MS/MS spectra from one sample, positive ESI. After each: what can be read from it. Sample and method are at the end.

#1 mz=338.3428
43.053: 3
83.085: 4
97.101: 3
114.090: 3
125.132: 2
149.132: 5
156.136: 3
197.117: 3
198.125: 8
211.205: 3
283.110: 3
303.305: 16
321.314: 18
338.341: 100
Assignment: A weak lead: FA 22:1 amide, C22H43NO, [M+H]+. Confidence 0.55. Observed at 9.8 min.
Peaks:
83.085: C6H11+
97.101: C7H13+
125.132: C9H17+
149.132: C11H17+ (loss of C11H27NO)
211.205: C14H27O+ (loss of C8H17N)
303.305: C22H39+ (loss of H2O + NH3)
321.314: C22H41O+ (loss of NH3)
338.341: C22H44NO+ (precursor)

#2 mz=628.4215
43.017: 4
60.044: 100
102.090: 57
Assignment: Small ions: 60.044 C2H6NO+. Tentative formulas, best first: C37H58NO7+ 0.22. Observed at 9.7 min.

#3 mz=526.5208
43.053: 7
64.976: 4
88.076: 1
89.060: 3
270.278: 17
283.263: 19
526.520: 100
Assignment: Ion formula probably C33H68NO3+. Confidence 0.87. Observed at 10.3 min.
Peaks:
43.053: C3H7+
88.076: C4H10NO+
270.278: C17H36NO+
283.263: C18H35O2+
526.520: C33H68NO3+ (precursor)
Candidates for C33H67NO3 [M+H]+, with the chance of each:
2-(2-methoxyethoxy)-N,N-di(tetradecyl)acetamide, CCCCCCCCCCCCCCN(CCCCCCCCCCCCCC)C(=O)COCCOC 9%
N-(2-hydroxyethyl)-N-(2-hydroxypentadecyl)hexadecanamide, CCCCCCCCCCCCCCCC(=O)N(CCO)CC(O)CCCCCCCCCCCCC 4%
none of these 87%

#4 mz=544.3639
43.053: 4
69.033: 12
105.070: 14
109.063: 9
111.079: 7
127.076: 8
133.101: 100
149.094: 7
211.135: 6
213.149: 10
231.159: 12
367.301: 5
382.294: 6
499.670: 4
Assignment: Ion formula probably C32H50NO6+. A better scan would help confirm this. Confidence 0.72. Observed at 9.8 min.
Peaks:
43.053: C3H7+
69.033: C4H5O+
105.070: C8H9+
127.076: C7H11O2+
133.101: C10H13+
149.094: C10H13O+
213.149: C12H21O3+
231.159: C12H23O4+
382.294: C22H40NO4+ (loss of C10H10O2)

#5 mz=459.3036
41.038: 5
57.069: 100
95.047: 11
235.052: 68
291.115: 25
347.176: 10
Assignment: Likely formula C28H43O3P ([M+H]+, ion C28H44O3P+). Likely class: Benzene and substituted derivatives. Confidence 0.83. Observed at 10.1 min.
Peaks:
41.038: C3H5+
57.069: C4H9+
291.115: C16H20O3P+ (loss of C12H24)
347.176: C20H28O3P+ (loss of C8H16)
Candidates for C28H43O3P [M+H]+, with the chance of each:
bis(2,4-ditert-butylphenyl) hydrogen phosphite, CC(C)(C)c1ccc(OP(O)Oc2ccc(C(C)(C)C)cc2C(C)(C)C)c(C(C)(C)C)c1 35%
bis(3,5-ditert-butylphenyl) hydrogen phosphite, CC(C)(C)c1cc(OP(O)Oc2cc(C(C)(C)C)cc(C(C)(C)C)c2)cc(C(C)(C)C)c1 4%
CCCCOP(Oc1ccc(C(C)(C)C)cc1)Oc1ccc(C(C)(C)C)cc1C(C)(C)C (in silico) 3%
CC(C)(C)c1ccc(OP(=O)(O)c2ccc(C(C)(C)C)cc2C(C)(C)C)c(C(C)(C)C)c1 (in silico) 3%
none of these 55%

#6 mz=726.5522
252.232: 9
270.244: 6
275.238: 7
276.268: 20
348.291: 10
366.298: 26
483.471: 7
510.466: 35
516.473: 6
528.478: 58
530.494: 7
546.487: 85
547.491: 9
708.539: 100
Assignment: Likely the lipid HexCer 35:3;O3 (C41H75NO9, [M+H]+). Confidence 0.87. Observed at 9.9 min.
Peaks:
252.232: C16H30NO+
276.268: C19H34N+
366.298: C22H40NO3+
528.478: C35H62NO2+ (loss of C6H14O7)
530.494: C35H64NO2+ (loss of C6H12O7)
546.487: C35H64NO3+ (loss of C6H12O6)
708.539: C41H74NO8+ (loss of H2O)

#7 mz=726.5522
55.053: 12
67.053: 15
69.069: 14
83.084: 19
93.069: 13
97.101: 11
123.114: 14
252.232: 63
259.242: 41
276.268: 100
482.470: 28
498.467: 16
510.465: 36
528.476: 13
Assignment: Likely formula C41H75NO9 ([M+H]+, ion C41H76NO9+). Confidence 0.96. Observed at 9.9 min.
Peaks:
55.053: C4H7+
67.053: C5H7+
69.069: C5H9+
93.069: C7H9+
97.101: C7H13+
252.232: C16H30NO+
259.242: C19H31+
276.268: C19H34N+
482.470: C34H60N+
498.467: C34H60NO+
528.476: C35H62NO2+ (loss of C6H14O7)

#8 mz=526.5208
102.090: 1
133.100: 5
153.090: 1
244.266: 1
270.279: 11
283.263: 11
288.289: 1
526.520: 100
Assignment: Ion formula C33H68NO3+; adduct and structure open. A better scan would help confirm this. Confidence 0.96. Observed at 9.8 min.
Peaks:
153.090: C9H13O2+
270.279: C17H36NO+
283.263: C18H35O2+
288.289: C17H38NO2+
526.520: C33H68NO3+ (precursor)
Candidates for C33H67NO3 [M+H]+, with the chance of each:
N-(1,4-dihydroxyheptadecan-3-yl)hexadecanamide, CCCCCCCCCCCCCCCC(=O)NC(CCO)C(O)CCCCCCCCCCCCC 5%
N-(2,3-dihydroxypropyl)-N-tetradecylhexadecanamide, CCCCCCCCCCCCCCCC(=O)N(CCCCCCCCCCCCCC)CC(O)CO 4%
6-[heptyl(2-hydroxybutyl)amino]hexyl 2-hexyldecanoate, CCCCCCCCC(CCCCCC)C(=O)OCCCCCCN(CCCCCCC)CC(O)CC 4%
none of these 87%

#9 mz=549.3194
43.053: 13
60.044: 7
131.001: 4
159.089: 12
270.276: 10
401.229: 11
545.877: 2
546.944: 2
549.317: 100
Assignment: Small ions: 60.044 C2H6NO+, 43.053 C3H7+. Observed at 9.7 min.

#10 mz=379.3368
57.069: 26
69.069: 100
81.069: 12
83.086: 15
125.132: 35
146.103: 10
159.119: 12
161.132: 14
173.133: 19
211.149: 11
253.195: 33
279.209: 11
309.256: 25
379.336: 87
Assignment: [M+H-H2O]+ of C28H44O; best candidate, uncertain: Ergosterol, CC(C)C(C)C=CC(C)C1CCC2C3=CC=C4CC(O)CCC4(C)C3CCC21C. Likely class: Steroids and steroid derivatives. Confidence 0.69. Observed at 10.4 min.
Peaks:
57.069: C4H9+
69.069: C5H9+
81.069: C6H9+
83.086: C6H11+
125.132: C9H17+
161.132: C12H17+
173.133: C13H17+
253.195: C19H25+ (loss of C9H18)
279.209: C21H27+ (loss of C7H16)
309.256: C23H33+ (loss of C5H10)
379.336: C28H43+ (precursor)
Candidates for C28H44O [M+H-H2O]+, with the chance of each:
Ergosterol, CC(C)C(C)C=CC(C)C1CCC2C3=CC=C4CC(O)CCC4(C)C3CCC21C 69%
none of these 31%

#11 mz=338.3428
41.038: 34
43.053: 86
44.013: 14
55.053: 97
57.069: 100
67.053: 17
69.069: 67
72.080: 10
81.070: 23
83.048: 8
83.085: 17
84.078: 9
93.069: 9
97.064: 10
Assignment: Likely formula C22H43NO ([M+H]+, ion C22H44NO+). Confidence 0.91. Observed at 9.8 min.
Peaks:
41.038: C3H5+
43.053: C3H7+
44.013: CH2NO+
55.053: C4H7+
57.069: C4H9+
67.053: C5H7+
69.069: C5H9+
72.080: C4H10N+
81.070: C6H9+
83.048: C5H7O+
83.085: C6H11+
93.069: C7H9+
97.064: C6H9O+

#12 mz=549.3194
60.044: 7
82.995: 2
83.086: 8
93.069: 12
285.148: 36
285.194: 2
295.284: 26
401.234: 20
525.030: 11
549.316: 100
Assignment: Small ions: 93.069 C7H9+, 83.086 C6H11+, 60.044 C2H6NO+. Observed at 10.0 min.

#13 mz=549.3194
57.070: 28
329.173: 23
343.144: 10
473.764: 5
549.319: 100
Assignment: Ion formula probably C32H46NaO6+. Another ion of the same compound would help confirm this. Confidence 0.60. Observed at 9.9 min.
Peaks:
57.070: C4H9+
549.319: C32H46NaO6+ (precursor)

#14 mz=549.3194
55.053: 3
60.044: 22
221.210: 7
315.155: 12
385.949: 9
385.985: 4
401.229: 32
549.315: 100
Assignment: Small ions: 60.044 C2H6NO+, 55.053 C4H7+. Tentative formulas, best first: C29H45N2O8+ 0.10. Observed at 9.9 min.

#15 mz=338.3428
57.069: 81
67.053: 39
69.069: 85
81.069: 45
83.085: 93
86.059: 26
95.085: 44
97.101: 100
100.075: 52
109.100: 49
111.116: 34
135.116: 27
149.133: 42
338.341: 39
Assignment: Likely formula C22H43NO ([M+H]+, ion C22H44NO+). Likely class: Fatty Acyls. Confidence 0.92. Observed at 9.8 min.
Peaks:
57.069: C4H9+
67.053: C5H7+
69.069: C5H9+
81.069: C6H9+
83.085: C6H11+
95.085: C7H11+
97.101: C7H13+
100.075: C5H10NO+
109.100: C8H13+
111.116: C8H15+
135.116: C10H15+
149.133: C11H17+ (loss of C11H27NO)
338.341: C22H44NO+ (precursor)

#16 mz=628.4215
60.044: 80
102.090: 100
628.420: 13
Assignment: Small ions: 60.044 C2H6NO+. Tentative formulas, best first: C37H58NO7+ 0.34. Observed at 9.8 min.

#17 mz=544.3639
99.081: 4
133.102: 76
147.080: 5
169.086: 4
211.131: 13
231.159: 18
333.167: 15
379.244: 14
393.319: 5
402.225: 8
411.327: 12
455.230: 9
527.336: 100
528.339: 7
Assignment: Ion formula probably C32H50NO6+. A better scan would help confirm this. Confidence 0.71. Observed at 9.8 min.
Peaks:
99.081: C6H11O+
147.080: C10H11O+
169.086: C9H13O3+
211.131: C12H19O3+
231.159: C12H23O4+
333.167: C19H25O5+
379.244: C22H35O5+ (loss of C10H15NO)
402.225: C23H32NO5+ (loss of C9H18O)
527.336: C32H47O6+ (loss of NH3)

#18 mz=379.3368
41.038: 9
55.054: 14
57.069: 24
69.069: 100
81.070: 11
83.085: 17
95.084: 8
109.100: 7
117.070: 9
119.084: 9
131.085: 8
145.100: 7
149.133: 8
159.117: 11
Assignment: Ion formula C28H43+; adduct and structure open. Likely class: Steroids and steroid derivatives. A better scan would help confirm this. Confidence 0.97. Observed at 10.4 min.
Peaks:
41.038: C3H5+
55.054: C4H7+
57.069: C4H9+
69.069: C5H9+
81.070: C6H9+
83.085: C6H11+
117.070: C9H9+
131.085: C10H11+
145.100: C11H13+
149.133: C11H17+
159.117: C12H15+
Candidates, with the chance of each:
Ergosterol, CC(C)C(C)C=CC(C)C1CCC2C3=CC=C4CC(O)CCC4(C)C3CCC21C as [M+H-H2O]+ 23%
CC(C)C(C)C=CC(C)C1CCC2C3C(O)C=C4CC(O)CCC4(C)C3CCC12C as [M+H-2H2O]+ 7%
CC1=C(C=CC2=CCCC3(C)C2CCC3C(C)C=CC(C)C(C)C)CC(O)CC1 as [M+H-H2O]+ 4%
ergosta-7,22-diene-3beta,6beta-diol, CC(C)C(C)C=CC(C)C1CCC2C3=CC(O)C4CC(O)CCC4(C)C3CCC21C as [M+H-2H2O]+ 3%
none of these 63%

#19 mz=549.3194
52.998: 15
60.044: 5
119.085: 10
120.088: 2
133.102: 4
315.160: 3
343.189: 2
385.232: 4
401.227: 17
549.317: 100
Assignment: Small ions: 119.085 C9H11+, 60.044 C2H6NO+. Observed at 9.7 min.

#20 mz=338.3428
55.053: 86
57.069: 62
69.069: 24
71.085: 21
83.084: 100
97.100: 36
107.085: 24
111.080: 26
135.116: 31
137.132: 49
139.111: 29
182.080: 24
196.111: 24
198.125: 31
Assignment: A weak lead: FA 22:1 amide, C22H43NO, [M+H]+. Confidence 0.55. Observed at 9.8 min.
Peaks:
55.053: C4H7+
57.069: C4H9+
69.069: C5H9+
71.085: C5H11+
83.084: C6H11+
97.100: C7H13+
107.085: C8H11+
111.080: C7H11O+
135.116: C10H15+
137.132: C10H17+
139.111: C9H15O+ (loss of C13H29N)

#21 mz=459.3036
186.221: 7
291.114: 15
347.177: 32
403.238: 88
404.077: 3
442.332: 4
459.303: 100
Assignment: Ion formula probably C28H44O3P+. Likely class: Benzene and substituted derivatives. Confidence 0.78. Observed at 10.1 min.
Peaks:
291.114: C16H20O3P+ (loss of C12H24)
347.177: C20H28O3P+ (loss of C8H16)
403.238: C24H36O3P+ (loss of C4H8)
459.303: C28H44O3P+ (precursor)
Candidates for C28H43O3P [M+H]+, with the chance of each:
bis(2,4-ditert-butylphenyl) hydrogen phosphite, CC(C)(C)c1ccc(OP(O)Oc2ccc(C(C)(C)C)cc2C(C)(C)C)c(C(C)(C)C)c1 45%
none of these 55%

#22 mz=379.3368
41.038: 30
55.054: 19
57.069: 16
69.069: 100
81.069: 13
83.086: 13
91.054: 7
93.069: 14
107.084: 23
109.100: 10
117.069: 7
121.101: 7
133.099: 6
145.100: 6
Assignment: Ion formula C28H43+; adduct and structure open. Likely class: Steroids and steroid derivatives. A better scan would help confirm this. Confidence 0.98. Observed at 10.3 min.
Peaks:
41.038: C3H5+
55.054: C4H7+
57.069: C4H9+
69.069: C5H9+
81.069: C6H9+
83.086: C6H11+
91.054: C7H7+
93.069: C7H9+
107.084: C8H11+
117.069: C9H9+
121.101: C9H13+
145.100: C11H13+
Candidates, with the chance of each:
Ergosterol, CC(C)C(C)C=CC(C)C1CCC2C3=CC=C4CC(O)CCC4(C)C3CCC21C as [M+H-H2O]+ 23%
CC(C)C(C)C=CC(C)C1CCC2C3C(O)C=C4CC(O)CCC4(C)C3CCC12C as [M+H-2H2O]+ 7%
CC1=C(C=CC2=CCCC3(C)C2CCC3C(C)C=CC(C)C(C)C)CC(O)CC1 as [M+H-H2O]+ 4%
ergosta-7,22-diene-3beta,6beta-diol, CC(C)C(C)C=CC(C)C1CCC2C3=CC(O)C4CC(O)CCC4(C)C3CCC21C as [M+H-2H2O]+ 3%
none of these 63%

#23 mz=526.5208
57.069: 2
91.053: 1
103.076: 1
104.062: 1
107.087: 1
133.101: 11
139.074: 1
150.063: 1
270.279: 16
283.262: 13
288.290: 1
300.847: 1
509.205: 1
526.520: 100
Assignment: Ion formula probably C33H68NO3+. Confidence 0.79. Observed at 9.9 min.
Peaks:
57.069: C4H9+
103.076: C5H11O2+
133.101: C10H13+
139.074: C8H11O2+
270.279: C17H36NO+
283.262: C18H35O2+
526.520: C33H68NO3+ (precursor)
Candidates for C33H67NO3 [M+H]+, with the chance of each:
CCCCCCCCCCCCCCCC(=O)OCCN(CCO)CCCCCCCCCCCCC (in silico) 13%
none of these 87%

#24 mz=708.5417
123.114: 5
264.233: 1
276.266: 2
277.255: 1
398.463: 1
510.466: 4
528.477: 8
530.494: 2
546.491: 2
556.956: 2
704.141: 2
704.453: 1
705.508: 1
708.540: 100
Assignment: Likely the lipid HexCer 35:4;O2 (C41H73NO8, [M+H]+). Observed at 9.9 min.

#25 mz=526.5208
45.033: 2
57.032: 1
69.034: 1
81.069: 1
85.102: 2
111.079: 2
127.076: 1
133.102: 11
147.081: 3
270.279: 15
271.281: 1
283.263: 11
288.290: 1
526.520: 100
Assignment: Ion formula probably C33H68NO3+. Confidence 0.79. Observed at 9.9 min.
Peaks:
45.033: C2H5O+
57.032: C3H5O+
69.034: C4H5O+
81.069: C6H9+
85.102: C6H13+
111.079: C7H11O+
127.076: C7H11O2+
270.279: C17H36NO+
283.263: C18H35O2+
288.290: C17H38NO2+
526.520: C33H68NO3+ (precursor)
Candidates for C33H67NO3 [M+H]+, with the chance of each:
CCCCCCCCCCCCCCCC(=O)OCCN(CCO)CCCCCCCCCCCCC (in silico) 13%
none of these 87%

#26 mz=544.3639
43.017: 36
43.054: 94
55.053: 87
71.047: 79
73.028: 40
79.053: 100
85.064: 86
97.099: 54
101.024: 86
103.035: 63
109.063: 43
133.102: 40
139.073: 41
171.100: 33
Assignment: Ion formula probably C32H50NO6+. A better scan would help confirm this. Confidence 0.71. Observed at 9.8 min.
Peaks:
43.017: C2H3O+
43.054: C3H7+
55.053: C4H7+
73.028: C3H5O2+
79.053: C6H7+
85.064: C5H9O+
101.024: C4H5O3+
109.063: C7H9O+
171.100: C9H15O3+

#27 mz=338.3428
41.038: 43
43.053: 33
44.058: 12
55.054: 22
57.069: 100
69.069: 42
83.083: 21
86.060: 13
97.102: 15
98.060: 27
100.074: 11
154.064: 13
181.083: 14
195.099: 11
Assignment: Likely formula C22H43NO ([M+H]+, ion C22H44NO+). Confidence 0.86. Observed at 9.8 min.
Peaks:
41.038: C3H5+
43.053: C3H7+
55.054: C4H7+
57.069: C4H9+
69.069: C5H9+
86.060: C4H8NO+
97.102: C7H13+
98.060: C5H8NO+
100.074: C5H10NO+

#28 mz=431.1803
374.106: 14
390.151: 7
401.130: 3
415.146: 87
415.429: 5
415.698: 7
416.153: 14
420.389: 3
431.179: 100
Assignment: [M+H]+ of C26H26N2O2S; best candidate, uncertain: CC(C)(C)c1ccc2oc(-c3ccc(-c4nc5cc(C(C)(C)C)ccc5o4)s3)nc2c1. Likely class: Benzoxazoles. Confidence 0.56. Observed at 10.2 min.
Peaks:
374.106: C22H18N2O2S+•
390.151: C24H24NO2S+ (loss of C2H3N)
415.146: C25H23N2O2S+ (loss of CH4)
416.153: C25H24N2O2S+•
431.179: C26H27N2O2S+ (precursor)
Candidates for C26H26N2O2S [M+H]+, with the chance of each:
CC(C)(C)c1ccc2oc(-c3ccc(-c4nc5cc(C(C)(C)C)ccc5o4)s3)nc2c1 56%
CC1(C)CCN2CCC(C)(C)c3c2c1cc1cc(-c2nc4ccccc4s2)c(=O)oc31 5%
none of these 39%

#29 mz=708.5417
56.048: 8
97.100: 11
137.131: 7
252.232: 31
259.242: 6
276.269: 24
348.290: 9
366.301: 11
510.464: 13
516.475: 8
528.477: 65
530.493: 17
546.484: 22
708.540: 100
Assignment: A weak lead: HexCer 35:4;O2, C41H73NO8, [M+H]+. Confidence 0.58. Observed at 9.9 min.
Peaks:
97.100: C7H13+
137.131: C10H17+
252.232: C16H30NO+
259.242: C19H31+
276.269: C19H34N+
348.290: C22H38NO2+
366.301: C22H40NO3+
510.464: C35H60NO+ (loss of C6H14O7)
516.475: C34H62NO2+ (loss of C7H12O6)
528.477: C35H62NO2+ (loss of C6H12O6)
530.493: C35H64NO2+ (loss of C6H10O6)
546.484: C35H64NO3+ (loss of C6H10O5)
708.540: C41H74NO8+ (precursor)

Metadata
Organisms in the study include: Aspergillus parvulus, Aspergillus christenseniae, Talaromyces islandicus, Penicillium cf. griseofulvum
Acquired on: 6545 Q-TOF LC/MS
Study design: Screening of filamentous fungi for production of quinones (toluquinone, terreic acid, anthraquinones) on several agar and liquid media. Extracts of colonies, agar or supernatant were analysed by UHPLC-DAD-QTOF MS to see which strains and media yield the quinones.
Dataset: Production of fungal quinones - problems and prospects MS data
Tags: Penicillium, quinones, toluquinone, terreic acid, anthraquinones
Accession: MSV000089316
